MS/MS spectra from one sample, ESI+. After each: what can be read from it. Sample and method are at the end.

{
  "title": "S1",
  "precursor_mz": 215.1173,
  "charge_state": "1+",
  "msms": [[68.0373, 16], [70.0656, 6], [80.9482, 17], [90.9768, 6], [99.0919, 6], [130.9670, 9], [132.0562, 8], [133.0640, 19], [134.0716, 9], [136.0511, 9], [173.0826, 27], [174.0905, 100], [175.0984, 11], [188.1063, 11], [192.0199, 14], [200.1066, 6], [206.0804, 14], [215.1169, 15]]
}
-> Neutral losses: HCN to 188.1063. Fragments with one fitting formula: 173.0826 C9H9N4+, 99.0919 C5H11N2+, 70.0656 C4H8N+. Retention 6.6 min.

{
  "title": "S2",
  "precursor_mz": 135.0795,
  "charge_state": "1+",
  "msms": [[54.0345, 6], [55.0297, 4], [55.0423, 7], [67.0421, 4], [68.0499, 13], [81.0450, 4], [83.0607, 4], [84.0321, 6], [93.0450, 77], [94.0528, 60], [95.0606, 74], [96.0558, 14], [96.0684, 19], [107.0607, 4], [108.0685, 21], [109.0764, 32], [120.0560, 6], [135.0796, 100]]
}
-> Neutral losses: HCN to 108.0685. Fragments with one fitting formula: 120.0560 C6H6N3+, 107.0607 C6H7N2+, 96.0558 C4H6N3+, 95.0606 C5H7N2+, 93.0450 C5H5N2+, 81.0450 C4H5N2+, 68.0499 C4H6N+. Retention 6.9 min.

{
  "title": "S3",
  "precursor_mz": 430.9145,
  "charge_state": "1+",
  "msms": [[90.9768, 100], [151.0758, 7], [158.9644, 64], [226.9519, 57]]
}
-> Reads as salt cluster ion (C6H6O12Na7+). (p = 0.84). Retention 6.4 min.

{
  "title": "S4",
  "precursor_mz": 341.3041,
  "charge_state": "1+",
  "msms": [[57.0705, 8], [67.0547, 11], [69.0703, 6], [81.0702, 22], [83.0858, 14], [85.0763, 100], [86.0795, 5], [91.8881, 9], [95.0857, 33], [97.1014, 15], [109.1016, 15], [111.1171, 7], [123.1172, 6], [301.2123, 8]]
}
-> Best ion formula, uncertain: C21H41O3+. (p = 0.83). Retention 6.9 min.
Peak formulas, by exact mass: m/z 123.1172 C9H15+; m/z 111.1171 C8H15+; m/z 109.1016 C8H13+; m/z 97.1014 C7H13+; m/z 95.0857 C7H11+; m/z 83.0858 C6H11+; m/z 81.0702 C6H9+; m/z 69.0703 C5H9+; m/z 67.0547 C5H7+; m/z 57.0705 C4H9+

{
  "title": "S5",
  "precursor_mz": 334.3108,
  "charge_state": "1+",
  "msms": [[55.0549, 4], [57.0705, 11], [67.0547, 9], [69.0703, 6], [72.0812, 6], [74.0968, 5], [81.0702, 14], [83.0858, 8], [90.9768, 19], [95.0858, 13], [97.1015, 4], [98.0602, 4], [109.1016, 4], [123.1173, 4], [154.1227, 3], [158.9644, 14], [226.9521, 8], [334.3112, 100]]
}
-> Ion formula C22H40NO+; adduct and structure open. (p = 0.99). Retention 7.0 min.
Peak formulas, by exact mass: m/z 334.3112 C22H40NO+ precursor; m/z 154.1227 C9H16NO+; m/z 123.1173 C9H15+; m/z 109.1016 C8H13+; m/z 98.0602 C5H8NO+; m/z 97.1015 C7H13+; m/z 95.0858 C7H11+; m/z 83.0858 C6H11+; m/z 81.0702 C6H9+; m/z 74.0968 C4H12N+; m/z 72.0812 C4H10N+; m/z 69.0703 C5H9+; m/z 67.0547 C5H7+; m/z 57.0705 C4H9+; m/z 55.0549 C4H7+

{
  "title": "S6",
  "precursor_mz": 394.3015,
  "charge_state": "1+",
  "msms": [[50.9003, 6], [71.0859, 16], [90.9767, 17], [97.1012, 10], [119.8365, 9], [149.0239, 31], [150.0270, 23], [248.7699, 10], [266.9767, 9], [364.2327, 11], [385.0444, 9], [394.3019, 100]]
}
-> Fragments with one fitting formula: 97.1012 C7H13+, 71.0859 C5H11+. Retention 7.5 min.

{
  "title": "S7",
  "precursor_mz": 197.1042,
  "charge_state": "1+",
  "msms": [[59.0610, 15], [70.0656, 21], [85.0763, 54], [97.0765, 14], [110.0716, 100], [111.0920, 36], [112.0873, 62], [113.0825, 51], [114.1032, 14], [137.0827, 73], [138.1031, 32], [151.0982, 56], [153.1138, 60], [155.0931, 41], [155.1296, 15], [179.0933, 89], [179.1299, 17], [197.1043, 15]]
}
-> Best ion formula, uncertain: C8H13N4O2+. (p = 0.72). Retention 7.4 min.
Peak formulas, by exact mass: m/z 197.1043 C8H13N4O2+ precursor; m/z 179.0933 C8H11N4O+; m/z 155.0931 C6H11N4O+; m/z 153.1138 C7H13N4+; m/z 151.0982 C7H11N4+; m/z 138.1031 C7H12N3+; m/z 137.0827 C6H9N4+; m/z 114.1032 C5H12N3+; m/z 113.0825 C4H9N4+; m/z 112.0873 C5H10N3+; m/z 111.0920 C6H11N2+; m/z 110.0716 C5H8N3+; m/z 97.0765 C5H9N2+; m/z 85.0763 C4H9N2+; m/z 70.0656 C4H8N+; m/z 59.0610 C2H7N2+

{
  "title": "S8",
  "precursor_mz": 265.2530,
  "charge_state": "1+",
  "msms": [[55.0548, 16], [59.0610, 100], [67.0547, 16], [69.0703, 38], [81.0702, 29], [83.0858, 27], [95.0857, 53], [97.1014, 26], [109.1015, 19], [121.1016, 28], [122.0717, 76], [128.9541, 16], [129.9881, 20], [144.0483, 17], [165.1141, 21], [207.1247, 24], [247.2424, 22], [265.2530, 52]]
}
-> Ion formula C18H33O+; adduct and structure open. Retention 7.0 min.

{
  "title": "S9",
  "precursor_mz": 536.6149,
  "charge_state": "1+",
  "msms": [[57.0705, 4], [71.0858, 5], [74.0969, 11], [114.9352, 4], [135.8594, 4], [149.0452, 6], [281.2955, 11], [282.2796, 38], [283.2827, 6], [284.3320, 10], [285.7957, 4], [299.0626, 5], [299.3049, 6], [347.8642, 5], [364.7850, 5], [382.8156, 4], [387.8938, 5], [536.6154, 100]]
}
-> Fragments with one fitting formula: 149.0452 C5H9O5+, 74.0969 C4H12N+, 71.0858 C5H11+, 57.0705 C4H9+. Retention 6.8 min.

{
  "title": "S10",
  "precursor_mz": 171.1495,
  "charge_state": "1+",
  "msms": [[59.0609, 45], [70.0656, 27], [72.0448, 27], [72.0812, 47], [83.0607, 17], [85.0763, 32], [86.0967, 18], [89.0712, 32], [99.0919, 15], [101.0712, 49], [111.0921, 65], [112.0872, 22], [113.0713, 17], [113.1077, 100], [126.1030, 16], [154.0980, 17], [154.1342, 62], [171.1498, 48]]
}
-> [M+H]+ of C9H18N2O; a weak lead is 3-Cyclohexyl-1,1-dimethylurea, CN(C)C(=O)NC1CCCCC1 or something close to it. (p = 0.56). Retention 6.6 min.
Ranked candidates for C9H18N2O [M+H]+: 42% 3-Cyclohexyl-1,1-dimethylurea, CN(C)C(=O)NC1CCCCC1; 3% [(E)-hex-2-enyl] N,N-dimethylcarbamimidate, CCCC=CCOC(=N)N(C)C; 55% other
Peak formulas, by exact mass: m/z 171.1498 C9H19N2O+ precursor; m/z 113.1077 C6H13N2+; m/z 113.0713 C5H9N2O+; m/z 111.0921 C6H11N2+; m/z 101.0712 C4H9N2O+; m/z 99.0919 C5H11N2+; m/z 89.0712 C3H9N2O+; m/z 86.0967 C5H12N+; m/z 85.0763 C4H9N2+; m/z 83.0607 C4H7N2+; m/z 72.0812 C4H10N+; m/z 72.0448 C3H6NO+; m/z 70.0656 C4H8N+; m/z 59.0609 C2H7N2+

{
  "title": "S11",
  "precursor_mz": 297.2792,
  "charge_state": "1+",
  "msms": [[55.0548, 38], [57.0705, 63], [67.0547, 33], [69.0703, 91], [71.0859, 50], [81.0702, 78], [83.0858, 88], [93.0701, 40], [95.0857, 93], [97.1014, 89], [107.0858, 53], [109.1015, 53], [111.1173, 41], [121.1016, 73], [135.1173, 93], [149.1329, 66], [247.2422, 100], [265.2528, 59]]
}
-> Tentatively the lipid FA 18:1 methyl ester (C19H36O2, [M+H]+). (p = 0.65). Retention 7.6 min.
Peak formulas, by exact mass: m/z 265.2528 C18H33O+; m/z 247.2422 C18H31+; m/z 149.1329 C11H17+; m/z 135.1173 C10H15+; m/z 121.1016 C9H13+; m/z 111.1173 C8H15+; m/z 109.1015 C8H13+; m/z 107.0858 C8H11+; m/z 97.1014 C7H13+; m/z 95.0857 C7H11+; m/z 93.0701 C7H9+; m/z 83.0858 C6H11+; m/z 81.0702 C6H9+; m/z 71.0859 C5H11+; m/z 69.0703 C5H9+; m/z 67.0547 C5H7+; m/z 57.0705 C4H9+; m/z 55.0548 C4H7+

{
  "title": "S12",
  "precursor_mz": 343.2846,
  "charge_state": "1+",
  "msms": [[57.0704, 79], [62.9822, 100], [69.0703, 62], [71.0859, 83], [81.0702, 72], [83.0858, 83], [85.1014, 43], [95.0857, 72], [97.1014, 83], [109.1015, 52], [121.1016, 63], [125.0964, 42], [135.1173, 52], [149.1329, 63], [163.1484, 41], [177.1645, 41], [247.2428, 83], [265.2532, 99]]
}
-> Ion formula C20H39O4+; adduct and structure open. (p = 1.00). Retention 6.6 min.
Peak formulas, by exact mass: m/z 265.2532 C18H33O+; m/z 247.2428 C18H31+; m/z 177.1645 C13H21+; m/z 163.1484 C12H19+; m/z 149.1329 C11H17+; m/z 135.1173 C10H15+; m/z 125.0964 C8H13O+; m/z 121.1016 C9H13+; m/z 109.1015 C8H13+; m/z 97.1014 C7H13+; m/z 95.0857 C7H11+; m/z 85.1014 C6H13+; m/z 83.0858 C6H11+; m/z 81.0702 C6H9+; m/z 71.0859 C5H11+; m/z 69.0703 C5H9+; m/z 57.0704 C4H9+

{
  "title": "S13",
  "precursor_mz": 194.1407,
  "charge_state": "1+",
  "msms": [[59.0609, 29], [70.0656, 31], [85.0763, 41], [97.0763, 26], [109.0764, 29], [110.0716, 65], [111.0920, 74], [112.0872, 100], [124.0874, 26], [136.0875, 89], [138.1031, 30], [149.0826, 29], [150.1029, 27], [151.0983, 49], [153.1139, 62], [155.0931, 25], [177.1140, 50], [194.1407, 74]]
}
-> Best ion formula, uncertain: C9H16N5+. A better scan would help confirm this. (p = 0.77). Retention 7.4 min.
Peak formulas, by exact mass: m/z 194.1407 C9H16N5+ precursor; m/z 153.1139 C7H13N4+; m/z 151.0983 C7H11N4+; m/z 150.1029 C8H12N3+; m/z 149.0826 C7H9N4+; m/z 138.1031 C7H12N3+; m/z 136.0875 C7H10N3+; m/z 124.0874 C6H10N3+; m/z 112.0872 C5H10N3+; m/z 111.0920 C6H11N2+; m/z 110.0716 C5H8N3+; m/z 109.0764 C6H9N2+; m/z 97.0763 C5H9N2+; m/z 85.0763 C4H9N2+; m/z 70.0656 C4H8N+; m/z 59.0609 C2H7N2+

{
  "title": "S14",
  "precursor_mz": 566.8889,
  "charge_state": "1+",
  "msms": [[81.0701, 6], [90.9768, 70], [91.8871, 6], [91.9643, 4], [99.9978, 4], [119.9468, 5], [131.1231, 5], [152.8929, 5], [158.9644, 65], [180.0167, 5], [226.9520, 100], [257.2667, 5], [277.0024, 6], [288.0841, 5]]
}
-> Likely inorganic or metal-containing ion. (p = 0.80). Retention 6.4 min.

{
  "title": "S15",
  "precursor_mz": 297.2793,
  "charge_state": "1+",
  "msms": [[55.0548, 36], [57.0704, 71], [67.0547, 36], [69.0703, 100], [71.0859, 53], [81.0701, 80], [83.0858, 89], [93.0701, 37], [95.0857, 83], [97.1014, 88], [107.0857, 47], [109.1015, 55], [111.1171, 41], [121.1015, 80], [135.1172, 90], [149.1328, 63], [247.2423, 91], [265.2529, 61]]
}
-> Tentatively the lipid FA 18:1 methyl ester (C19H36O2, [M+H]+). (p = 0.65). Retention 6.7 min.
Peak formulas, by exact mass: m/z 265.2529 C18H33O+; m/z 247.2423 C18H31+; m/z 149.1328 C11H17+; m/z 135.1172 C10H15+; m/z 121.1015 C9H13+; m/z 111.1171 C8H15+; m/z 109.1015 C8H13+; m/z 107.0857 C8H11+; m/z 97.1014 C7H13+; m/z 95.0857 C7H11+; m/z 93.0701 C7H9+; m/z 83.0858 C6H11+; m/z 81.0701 C6H9+; m/z 71.0859 C5H11+; m/z 69.0703 C5H9+; m/z 67.0547 C5H7+; m/z 57.0704 C4H9+; m/z 55.0548 C4H7+

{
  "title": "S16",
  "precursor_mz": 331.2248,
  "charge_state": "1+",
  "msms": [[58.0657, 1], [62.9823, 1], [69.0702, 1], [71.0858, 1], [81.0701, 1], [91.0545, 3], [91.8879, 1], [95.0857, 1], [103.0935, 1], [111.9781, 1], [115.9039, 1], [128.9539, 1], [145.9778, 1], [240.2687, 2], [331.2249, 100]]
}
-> Ion formula C19H32NaO3+; adduct and structure open. This ion alone may not settle the call. Retention 6.3 min.

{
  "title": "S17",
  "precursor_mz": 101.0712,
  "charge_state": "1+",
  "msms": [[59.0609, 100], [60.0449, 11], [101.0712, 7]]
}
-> Ion C4H9N2O+, likely [M+H]+ of C4H8N2O; structure open. (p = 0.81). Retention 7.1 min.
Peak formulas, by exact mass: m/z 101.0712 C4H9N2O+ precursor; m/z 60.0449 C2H6NO+; m/z 59.0609 C2H7N2+

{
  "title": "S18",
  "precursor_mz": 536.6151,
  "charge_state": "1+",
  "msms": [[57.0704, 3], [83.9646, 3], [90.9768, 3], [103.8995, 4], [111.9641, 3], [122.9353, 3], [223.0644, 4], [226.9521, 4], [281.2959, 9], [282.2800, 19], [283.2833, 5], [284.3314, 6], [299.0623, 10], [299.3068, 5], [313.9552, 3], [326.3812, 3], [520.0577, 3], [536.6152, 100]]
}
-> Fragments with one fitting formula: 57.0704 C4H9+. Retention 7.5 min.

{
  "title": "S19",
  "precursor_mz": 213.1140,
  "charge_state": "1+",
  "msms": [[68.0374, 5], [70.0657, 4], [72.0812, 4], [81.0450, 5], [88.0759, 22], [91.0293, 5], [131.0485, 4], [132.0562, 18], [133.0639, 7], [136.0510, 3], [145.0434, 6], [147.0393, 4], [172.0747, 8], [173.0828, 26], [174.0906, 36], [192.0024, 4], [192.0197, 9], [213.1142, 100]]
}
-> Best ion formula, uncertain: C12H13N4+. (p = 0.54). Retention 6.8 min.
Peak formulas, by exact mass: m/z 213.1142 C12H13N4+ precursor; m/z 174.0906 C9H10N4+•; m/z 173.0828 C9H9N4+; m/z 172.0747 C9H8N4+•; m/z 133.0639 C7H7N3+•; m/z 132.0562 C7H6N3+; m/z 131.0485 C7H5N3+•; m/z 91.0293 C5H3N2+; m/z 81.0450 C4H5N2+; m/z 70.0657 C4H8N+

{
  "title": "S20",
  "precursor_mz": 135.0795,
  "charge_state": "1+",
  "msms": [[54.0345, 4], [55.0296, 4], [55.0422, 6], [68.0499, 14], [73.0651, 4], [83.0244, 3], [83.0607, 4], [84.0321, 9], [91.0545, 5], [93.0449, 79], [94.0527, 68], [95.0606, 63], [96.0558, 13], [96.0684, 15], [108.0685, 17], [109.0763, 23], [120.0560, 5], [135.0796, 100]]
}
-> Neutral losses: HCN to 108.0685. Fragments with one fitting formula: 120.0560 C6H6N3+, 96.0558 C4H6N3+, 95.0606 C5H7N2+, 93.0449 C5H5N2+, 91.0545 C7H7+, 73.0651 C4H9O+, 68.0499 C4H6N+. Retention 6.5 min.

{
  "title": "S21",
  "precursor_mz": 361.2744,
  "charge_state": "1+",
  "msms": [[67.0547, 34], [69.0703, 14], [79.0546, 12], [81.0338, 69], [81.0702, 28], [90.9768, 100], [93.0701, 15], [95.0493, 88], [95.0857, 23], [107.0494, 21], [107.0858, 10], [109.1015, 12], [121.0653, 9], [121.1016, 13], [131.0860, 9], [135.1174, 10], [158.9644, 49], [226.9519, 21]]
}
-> Ion formula C23H37O3+; adduct and structure open. (p = 0.97). Retention 6.5 min.
Peak formulas, by exact mass: m/z 135.1174 C10H15+; m/z 131.0860 C10H11+; m/z 121.1016 C9H13+; m/z 121.0653 C8H9O+; m/z 109.1015 C8H13+; m/z 107.0858 C8H11+; m/z 107.0494 C7H7O+; m/z 95.0857 C7H11+; m/z 95.0493 C6H7O+; m/z 93.0701 C7H9+; m/z 81.0702 C6H9+; m/z 81.0338 C5H5O+; m/z 79.0546 C6H7+; m/z 69.0703 C5H9+; m/z 67.0547 C5H7+

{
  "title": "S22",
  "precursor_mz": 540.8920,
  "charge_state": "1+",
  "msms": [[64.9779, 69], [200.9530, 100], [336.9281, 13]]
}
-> Likely inorganic or metal-containing ion. (p = 0.80). Retention 7.6 min.

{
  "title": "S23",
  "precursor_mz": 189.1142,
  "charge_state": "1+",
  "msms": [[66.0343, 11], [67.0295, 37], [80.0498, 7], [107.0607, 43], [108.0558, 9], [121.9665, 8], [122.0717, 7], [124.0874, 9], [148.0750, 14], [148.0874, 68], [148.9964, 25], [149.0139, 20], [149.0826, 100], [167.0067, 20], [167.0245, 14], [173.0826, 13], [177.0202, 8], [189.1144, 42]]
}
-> Best ion formula, uncertain: C10H13N4+. (p = 0.69). Retention 6.6 min.
Peak formulas, by exact mass: m/z 189.1144 C10H13N4+ precursor; m/z 173.0826 C9H9N4+; m/z 149.0826 C7H9N4+; m/z 148.0874 C8H10N3+; m/z 148.0750 C7H8N4+•; m/z 124.0874 C6H10N3+; m/z 122.0717 C6H8N3+; m/z 108.0558 C5H6N3+; m/z 107.0607 C6H7N2+; m/z 80.0498 C5H6N+; m/z 67.0295 C3H3N2+; m/z 66.0343 C4H4N+

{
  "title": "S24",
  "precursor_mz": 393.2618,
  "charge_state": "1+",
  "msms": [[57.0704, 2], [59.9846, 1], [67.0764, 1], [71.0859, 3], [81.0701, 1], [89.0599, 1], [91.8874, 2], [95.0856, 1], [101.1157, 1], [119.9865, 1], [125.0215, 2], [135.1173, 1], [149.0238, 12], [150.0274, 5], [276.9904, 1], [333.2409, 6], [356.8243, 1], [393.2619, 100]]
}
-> Ion C21H38NaO5+, likely [M+Na]+ of C21H38O5; structure open. Retention 6.4 min.

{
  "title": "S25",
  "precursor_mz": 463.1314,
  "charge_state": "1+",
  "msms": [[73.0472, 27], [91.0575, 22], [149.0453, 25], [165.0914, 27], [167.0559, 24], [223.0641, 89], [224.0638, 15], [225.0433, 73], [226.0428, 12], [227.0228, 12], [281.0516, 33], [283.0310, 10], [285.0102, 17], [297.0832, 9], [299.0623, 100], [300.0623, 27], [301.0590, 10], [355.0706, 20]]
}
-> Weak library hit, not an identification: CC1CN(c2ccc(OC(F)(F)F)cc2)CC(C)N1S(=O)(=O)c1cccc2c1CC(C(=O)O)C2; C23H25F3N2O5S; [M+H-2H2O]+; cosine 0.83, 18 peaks. Retention 6.4 min.

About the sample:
Mass spectrometer: maXis II
Run type: standard
Data set: Foodomics - Workshop Dataset
